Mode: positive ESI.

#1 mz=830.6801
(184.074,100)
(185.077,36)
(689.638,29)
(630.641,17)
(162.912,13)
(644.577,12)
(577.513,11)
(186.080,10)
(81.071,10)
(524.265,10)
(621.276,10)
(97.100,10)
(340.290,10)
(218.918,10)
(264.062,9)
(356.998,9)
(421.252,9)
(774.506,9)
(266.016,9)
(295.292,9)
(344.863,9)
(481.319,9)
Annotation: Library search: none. Formula: undetermined. By mass alone: 97.100 C7H13+, 81.071 C6H9+. Observed at 549 s.

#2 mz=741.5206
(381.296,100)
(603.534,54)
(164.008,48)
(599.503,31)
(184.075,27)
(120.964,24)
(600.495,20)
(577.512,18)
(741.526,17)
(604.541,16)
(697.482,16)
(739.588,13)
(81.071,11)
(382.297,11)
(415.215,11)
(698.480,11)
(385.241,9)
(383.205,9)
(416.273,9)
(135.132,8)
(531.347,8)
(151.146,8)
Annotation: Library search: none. Formula: undetermined. Losses from the precursor: C2H8NO4P to 600.495. By mass alone: 81.071 C6H9+. Observed at 553 s.

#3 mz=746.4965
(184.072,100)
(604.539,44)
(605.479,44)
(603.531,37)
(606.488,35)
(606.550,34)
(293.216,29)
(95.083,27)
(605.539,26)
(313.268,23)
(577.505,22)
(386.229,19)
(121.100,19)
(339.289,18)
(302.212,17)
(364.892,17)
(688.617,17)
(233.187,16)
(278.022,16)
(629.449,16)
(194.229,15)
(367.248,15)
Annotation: Best ion formula, uncertain: C39H73NO10P+. Observed at 556 s.

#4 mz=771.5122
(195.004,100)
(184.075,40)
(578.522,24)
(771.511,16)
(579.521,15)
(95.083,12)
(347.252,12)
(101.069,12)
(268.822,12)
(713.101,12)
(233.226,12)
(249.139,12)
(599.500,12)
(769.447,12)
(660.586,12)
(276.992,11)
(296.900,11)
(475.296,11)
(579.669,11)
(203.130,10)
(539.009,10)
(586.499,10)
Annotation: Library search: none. Formula: undetermined. By mass alone: 101.069 C4H9N2O+. Observed at 633 s.

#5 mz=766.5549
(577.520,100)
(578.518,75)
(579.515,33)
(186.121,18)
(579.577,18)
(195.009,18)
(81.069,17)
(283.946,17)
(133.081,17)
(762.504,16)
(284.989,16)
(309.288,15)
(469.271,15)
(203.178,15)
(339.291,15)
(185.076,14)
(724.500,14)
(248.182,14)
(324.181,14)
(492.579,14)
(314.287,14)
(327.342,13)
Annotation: Best ion formula, uncertain: C40H81NO10P+. Observed at 647 s.

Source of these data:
Species named by the depositors: Homo sapiens
MS platform: maXis
Preparation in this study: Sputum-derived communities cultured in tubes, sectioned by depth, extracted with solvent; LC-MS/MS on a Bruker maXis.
Material: sputum culture section
Treatment: untreated
Data set: 3D WinCF Tubes
Repository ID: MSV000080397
